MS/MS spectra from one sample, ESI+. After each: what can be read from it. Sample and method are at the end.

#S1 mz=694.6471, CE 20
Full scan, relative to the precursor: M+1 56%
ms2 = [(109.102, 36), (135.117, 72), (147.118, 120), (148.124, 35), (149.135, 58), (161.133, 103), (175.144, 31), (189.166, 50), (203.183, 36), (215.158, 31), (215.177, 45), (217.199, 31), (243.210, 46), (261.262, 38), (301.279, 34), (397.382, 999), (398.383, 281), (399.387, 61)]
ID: Tentatively SE 29:1/18:2, CCCCCC=CCC=CCCCCCCCC(=O)OC1CCC2(C)C(=CCC3C2CCC2(C)C(C(C)CCC(CC)C(C)C)CCC32)C1 or a related isomer (C47H80O2, [M+NH4]+). Class: Steroids and steroid derivatives. This scan alone may not settle the call. RT 580 s.
Candidates for C47H80O2 [M+NH4]+, with the chance of each: SE 29:1/18:2, CCCCCC=CCC=CCCCCCCCC(=O)OC1CCC2(C)C(=CCC3C2CCC2(C)C(C(C)CCC(CC)C(C)C)CCC32)C1: 0.51; not listed: 0.49
Peaks: 397.382 = C29H49+; 243.210 = C18H27+; 161.133 = C12H17+; 147.118 = C11H15+; 135.117 = C10H15+

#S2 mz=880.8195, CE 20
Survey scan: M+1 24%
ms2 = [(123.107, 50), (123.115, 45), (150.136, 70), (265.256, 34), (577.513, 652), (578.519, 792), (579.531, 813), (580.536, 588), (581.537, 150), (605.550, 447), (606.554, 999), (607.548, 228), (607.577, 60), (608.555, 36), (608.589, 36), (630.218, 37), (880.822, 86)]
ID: Ion formula C55H108NO6+; adduct and structure open. What was isolated is the M+2 isotope of that ion. RT 580 s.

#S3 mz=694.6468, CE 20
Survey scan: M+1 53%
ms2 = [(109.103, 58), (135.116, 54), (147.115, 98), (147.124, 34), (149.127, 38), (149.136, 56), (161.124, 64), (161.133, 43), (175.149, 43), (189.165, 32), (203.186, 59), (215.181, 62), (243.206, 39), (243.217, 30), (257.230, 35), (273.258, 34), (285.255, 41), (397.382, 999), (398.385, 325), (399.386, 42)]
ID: Tentatively SE 29:1/18:2, CCCCCC=CCC=CCCCCCCCC(=O)OC1CCC2(C)C(=CCC3C2CCC2(C)C(C(C)CCC(CC)C(C)C)CCC32)C1 or a related isomer (C47H80O2, [M+NH4]+). Class: Steroids and steroid derivatives. This scan alone may not settle the call. RT 581 s.
Candidates for C47H80O2 [M+NH4]+, with the chance of each: SE 29:1/18:2, CCCCCC=CCC=CCCCCCCCC(=O)OC1CCC2(C)C(=CCC3C2CCC2(C)C(C(C)CCC(CC)C(C)C)CCC32)C1: 0.51; not listed: 0.49
Peaks: 397.382 = C29H49+; 215.181 = C16H23+; 175.149 = C13H19+; 161.133 = C12H17+; 135.116 = C10H15+

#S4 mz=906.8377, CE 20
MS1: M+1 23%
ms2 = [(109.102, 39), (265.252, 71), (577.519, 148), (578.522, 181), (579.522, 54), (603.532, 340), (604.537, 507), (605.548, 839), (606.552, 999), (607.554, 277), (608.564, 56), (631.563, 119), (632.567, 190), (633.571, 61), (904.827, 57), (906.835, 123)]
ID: Ion formula C57H110NO6+; adduct and structure open. What was isolated is the M+2 isotope of that ion. RT 582 s.

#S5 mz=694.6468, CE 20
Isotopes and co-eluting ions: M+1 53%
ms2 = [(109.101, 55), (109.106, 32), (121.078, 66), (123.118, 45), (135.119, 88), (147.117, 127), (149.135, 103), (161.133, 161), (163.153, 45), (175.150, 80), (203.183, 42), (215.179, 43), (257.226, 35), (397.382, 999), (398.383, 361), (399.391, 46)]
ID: Tentatively SE 29:1/18:2, CCCCCC=CCC=CCCCCCCCC(=O)OC1CCC2(C)C(=CCC3C2CCC2(C)C(C(C)CCC(CC)C(C)C)CCC32)C1 or a related isomer (C47H80O2, [M+NH4]+). Class: Steroids and steroid derivatives. This scan alone may not settle the call. RT 582 s.
Candidates for C47H80O2 [M+NH4]+, with the chance of each: SE 29:1/18:2, CCCCCC=CCC=CCCCCCCCC(=O)OC1CCC2(C)C(=CCC3C2CCC2(C)C(C(C)CCC(CC)C(C)C)CCC32)C1: 0.19; CCCCCCC=CC=CCCCCCCCC(=O)OC1CCC2(C)C(=CCC3C2CCC2(C)C(C(C)CCC(CC)C(C)C)CCC32)C1: 0.11; CC=C(CCC(C)C1CCC2C3CC=C4CC(OC(=O)CCCCCCCC=CCCCCCCCC)CCC4(C)C3CCC12C)C(C)C: 0.08; CCCCCCCCCC=CCCCCCCCC(=O)OC1CCC2(C)C(=CCC3C2CCC2(C)C(C(C)C=CC(C)C(C)C)CCC32)C1: 0.06; not listed: 0.56
Peaks: 397.382 = C29H49+; 215.179 = C16H23+; 161.133 = C12H17+; 147.117 = C11H15+; 109.101 = C8H13+

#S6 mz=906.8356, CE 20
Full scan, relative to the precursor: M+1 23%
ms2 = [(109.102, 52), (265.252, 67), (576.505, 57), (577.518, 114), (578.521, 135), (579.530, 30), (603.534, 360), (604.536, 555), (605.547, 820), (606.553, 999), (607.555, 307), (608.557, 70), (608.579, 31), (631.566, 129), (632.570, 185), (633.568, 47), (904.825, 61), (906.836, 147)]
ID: Ion formula C57H110NO6+; adduct and structure open. What was isolated is the M+2 isotope of that ion. RT 583 s.

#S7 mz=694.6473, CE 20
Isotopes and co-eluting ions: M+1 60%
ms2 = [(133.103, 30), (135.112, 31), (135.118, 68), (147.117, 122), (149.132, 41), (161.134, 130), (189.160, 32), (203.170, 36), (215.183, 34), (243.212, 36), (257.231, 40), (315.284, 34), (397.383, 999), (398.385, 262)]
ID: Tentatively SE 29:1/18:2, CCCCCC=CCC=CCCCCCCCC(=O)OC1CCC2(C)C(=CCC3C2CCC2(C)C(C(C)CCC(CC)C(C)C)CCC32)C1 or a related isomer (C47H80O2, [M+NH4]+). Class: Steroids and steroid derivatives. This scan alone may not settle the call. RT 583 s.
Candidates for C47H80O2 [M+NH4]+, with the chance of each: SE 29:1/18:2, CCCCCC=CCC=CCCCCCCCC(=O)OC1CCC2(C)C(=CCC3C2CCC2(C)C(C(C)CCC(CC)C(C)C)CCC32)C1: 0.51; not listed: 0.49
Peaks: 397.383 = C29H49+; 149.132 = C11H17+; 147.117 = C11H15+

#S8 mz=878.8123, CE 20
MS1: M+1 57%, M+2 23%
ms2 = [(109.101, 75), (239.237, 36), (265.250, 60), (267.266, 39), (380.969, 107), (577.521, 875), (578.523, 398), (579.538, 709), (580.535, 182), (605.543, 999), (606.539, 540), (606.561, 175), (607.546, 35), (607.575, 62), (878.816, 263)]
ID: Ion formula C55H108NO6+; adduct and structure open. This scan alone may not settle the call. RT 583 s.

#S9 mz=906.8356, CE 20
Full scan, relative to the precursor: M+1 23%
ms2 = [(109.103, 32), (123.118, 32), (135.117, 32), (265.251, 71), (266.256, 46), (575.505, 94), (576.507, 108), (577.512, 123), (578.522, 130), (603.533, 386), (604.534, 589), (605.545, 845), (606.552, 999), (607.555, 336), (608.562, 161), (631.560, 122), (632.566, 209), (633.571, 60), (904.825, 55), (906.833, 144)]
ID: Ion formula C57H110NO6+; adduct and structure open. What was isolated is the M+2 isotope of that ion. RT 584 s.

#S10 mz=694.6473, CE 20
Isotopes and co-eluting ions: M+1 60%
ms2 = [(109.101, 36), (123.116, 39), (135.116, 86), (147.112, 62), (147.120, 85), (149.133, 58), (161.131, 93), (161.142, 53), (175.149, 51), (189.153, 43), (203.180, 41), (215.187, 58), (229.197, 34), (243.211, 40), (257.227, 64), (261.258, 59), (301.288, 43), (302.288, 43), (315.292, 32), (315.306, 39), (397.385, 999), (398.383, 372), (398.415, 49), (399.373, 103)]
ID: Tentatively SE 29:1/18:2, CCCCCC=CCC=CCCCCCCCC(=O)OC1CCC2(C)C(=CCC3C2CCC2(C)C(C(C)CCC(CC)C(C)C)CCC32)C1 or a related isomer (C47H80O2, [M+NH4]+). Class: Steroids and steroid derivatives. RT 585 s.
Candidates for C47H80O2 [M+NH4]+, with the chance of each: SE 29:1/18:2, CCCCCC=CCC=CCCCCCCCC(=O)OC1CCC2(C)C(=CCC3C2CCC2(C)C(C(C)CCC(CC)C(C)C)CCC32)C1: 0.61; not listed: 0.39
Peaks: 397.385 = C29H49+; 301.288 = C22H37+; 261.258 = C19H33+; 257.227 = C19H29+; 203.180 = C15H23+; 175.149 = C13H19+; 149.133 = C11H17+; 135.116 = C10H15+

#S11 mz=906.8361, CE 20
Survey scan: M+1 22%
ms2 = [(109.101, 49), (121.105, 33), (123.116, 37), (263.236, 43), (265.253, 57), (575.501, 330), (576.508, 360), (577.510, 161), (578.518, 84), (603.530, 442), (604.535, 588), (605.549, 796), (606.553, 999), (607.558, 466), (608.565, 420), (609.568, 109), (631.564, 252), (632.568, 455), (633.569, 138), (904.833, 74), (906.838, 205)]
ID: Ion formula C57H110NO6+; adduct and structure open. What was isolated is the M+2 isotope of that ion. RT 586 s.

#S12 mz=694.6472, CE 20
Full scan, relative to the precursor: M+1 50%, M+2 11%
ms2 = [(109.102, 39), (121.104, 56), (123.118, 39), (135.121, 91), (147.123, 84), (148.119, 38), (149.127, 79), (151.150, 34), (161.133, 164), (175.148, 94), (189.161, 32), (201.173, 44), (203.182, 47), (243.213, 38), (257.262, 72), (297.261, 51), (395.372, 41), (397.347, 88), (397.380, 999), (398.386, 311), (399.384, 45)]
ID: Ion formula C47H84NO2+; adduct and structure open. This scan alone may not settle the call. RT 586 s.

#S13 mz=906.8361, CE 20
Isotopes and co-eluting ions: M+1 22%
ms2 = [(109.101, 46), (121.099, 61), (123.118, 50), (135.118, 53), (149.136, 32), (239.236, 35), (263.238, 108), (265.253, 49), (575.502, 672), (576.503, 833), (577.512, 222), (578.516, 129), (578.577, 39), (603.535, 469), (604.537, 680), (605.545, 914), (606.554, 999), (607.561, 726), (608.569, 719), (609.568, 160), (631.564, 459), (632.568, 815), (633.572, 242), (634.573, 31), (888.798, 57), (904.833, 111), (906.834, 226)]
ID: Ion formula C57H110NO6+; adduct and structure open. What was isolated is the M+2 isotope of that ion. RT 586 s.

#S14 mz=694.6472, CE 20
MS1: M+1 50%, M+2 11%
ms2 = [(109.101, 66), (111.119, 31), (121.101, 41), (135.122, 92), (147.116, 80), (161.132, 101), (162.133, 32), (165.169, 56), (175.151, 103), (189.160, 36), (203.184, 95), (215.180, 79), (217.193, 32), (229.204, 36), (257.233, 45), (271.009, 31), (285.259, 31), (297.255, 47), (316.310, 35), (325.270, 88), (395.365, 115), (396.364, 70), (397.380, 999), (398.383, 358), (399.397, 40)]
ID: Ion formula C47H84NO2+; adduct and structure open. This scan alone may not settle the call. RT 587 s.

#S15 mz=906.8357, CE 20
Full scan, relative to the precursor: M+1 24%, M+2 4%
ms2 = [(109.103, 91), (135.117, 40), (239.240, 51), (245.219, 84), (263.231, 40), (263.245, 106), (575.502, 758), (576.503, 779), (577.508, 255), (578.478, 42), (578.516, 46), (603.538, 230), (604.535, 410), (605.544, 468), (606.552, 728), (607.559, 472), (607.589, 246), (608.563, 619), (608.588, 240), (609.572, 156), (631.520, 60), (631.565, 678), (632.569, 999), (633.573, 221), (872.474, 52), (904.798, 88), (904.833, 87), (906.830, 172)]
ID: Tentative composition C57H110NO6+. What was isolated is the M+2 isotope of that ion. RT 588 s.

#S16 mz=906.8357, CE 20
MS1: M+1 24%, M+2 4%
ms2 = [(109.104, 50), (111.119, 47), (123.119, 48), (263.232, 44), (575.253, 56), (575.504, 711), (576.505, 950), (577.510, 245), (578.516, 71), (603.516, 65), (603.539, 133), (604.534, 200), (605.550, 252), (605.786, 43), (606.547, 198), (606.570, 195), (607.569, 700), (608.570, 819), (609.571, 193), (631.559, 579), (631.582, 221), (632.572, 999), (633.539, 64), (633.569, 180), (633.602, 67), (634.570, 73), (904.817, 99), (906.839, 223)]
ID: Ion formula C57H110NO6+; adduct and structure open. What was isolated is the M+2 isotope of that ion. RT 588 s.

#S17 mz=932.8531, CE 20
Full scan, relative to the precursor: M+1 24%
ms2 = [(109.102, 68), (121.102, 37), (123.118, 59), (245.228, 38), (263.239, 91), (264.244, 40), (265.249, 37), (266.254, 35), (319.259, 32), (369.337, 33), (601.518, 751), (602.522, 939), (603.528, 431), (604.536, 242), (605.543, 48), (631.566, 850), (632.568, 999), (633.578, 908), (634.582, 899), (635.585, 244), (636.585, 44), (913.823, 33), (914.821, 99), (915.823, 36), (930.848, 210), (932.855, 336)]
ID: Ion formula C59H112NO6+; adduct and structure open. What was isolated is the M+2 isotope of that ion. RT 589 s.

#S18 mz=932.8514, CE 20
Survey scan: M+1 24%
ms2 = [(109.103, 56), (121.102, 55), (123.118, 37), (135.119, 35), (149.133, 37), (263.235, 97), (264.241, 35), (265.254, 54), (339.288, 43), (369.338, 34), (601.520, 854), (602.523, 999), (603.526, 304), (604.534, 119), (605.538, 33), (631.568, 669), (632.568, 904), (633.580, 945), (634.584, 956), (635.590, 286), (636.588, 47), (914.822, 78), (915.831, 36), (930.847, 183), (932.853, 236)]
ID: Ion formula C59H112NO6+; adduct and structure open. What was isolated is the M+2 isotope of that ion. RT 591 s.

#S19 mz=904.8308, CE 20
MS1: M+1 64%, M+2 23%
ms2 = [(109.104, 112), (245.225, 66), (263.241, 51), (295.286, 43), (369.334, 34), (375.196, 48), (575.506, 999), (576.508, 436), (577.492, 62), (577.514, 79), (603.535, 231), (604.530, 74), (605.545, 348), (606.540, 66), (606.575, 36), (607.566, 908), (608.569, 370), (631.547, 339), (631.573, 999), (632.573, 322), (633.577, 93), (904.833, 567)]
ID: Ion formula C57H110NO6+; adduct and structure open. Class: Glycerolipids. This scan alone may not settle the call. RT 591 s.
Peaks: 904.833 = precursor; 607.566 = C39H75O4+; 604.530 = C38H70NO4+; 603.535 = C39H71O4+; 575.506 = C37H67O4+

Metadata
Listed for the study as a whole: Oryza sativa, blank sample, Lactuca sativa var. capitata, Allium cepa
Mass spectrometer: Waters Xevo G2 Q-Tof
Run details: cultivar: Shinsyu oosoba; organism: Fagopyrum esculentum; tissue: seed
Data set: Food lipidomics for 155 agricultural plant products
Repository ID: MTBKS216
